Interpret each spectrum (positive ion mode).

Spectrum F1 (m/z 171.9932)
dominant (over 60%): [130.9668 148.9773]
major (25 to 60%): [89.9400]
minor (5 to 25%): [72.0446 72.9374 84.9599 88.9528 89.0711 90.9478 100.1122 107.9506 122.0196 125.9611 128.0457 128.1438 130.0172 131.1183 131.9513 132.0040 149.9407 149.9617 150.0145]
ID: Likely inorganic or metal-containing ion. Confidence 0.65. Retention 0.2 min.

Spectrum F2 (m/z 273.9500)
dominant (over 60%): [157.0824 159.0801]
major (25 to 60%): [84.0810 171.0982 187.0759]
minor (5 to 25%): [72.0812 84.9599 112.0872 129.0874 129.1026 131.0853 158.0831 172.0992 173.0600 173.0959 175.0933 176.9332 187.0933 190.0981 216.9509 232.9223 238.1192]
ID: Likely inorganic or metal-containing ion. This scan alone may not settle the call. Confidence 0.78. Retention 0.2 min.

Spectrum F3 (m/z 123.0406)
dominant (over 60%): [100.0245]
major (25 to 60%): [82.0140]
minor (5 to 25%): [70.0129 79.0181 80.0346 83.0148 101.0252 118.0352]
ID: Probably not a sample metabolite as such: magnesium adduct ion, MgC4H7N2O+. Confidence 0.60. Retention 0.2 min.

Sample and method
Organism or sample type: Homo sapiens
Instrument: Q Exactive
Study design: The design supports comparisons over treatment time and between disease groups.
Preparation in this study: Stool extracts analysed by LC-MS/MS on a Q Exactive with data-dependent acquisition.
Run details: time: week 0; clinical group: inflammatory bowel disease; material: feces
Title: Untargeted Metabolomics Samples UCSD
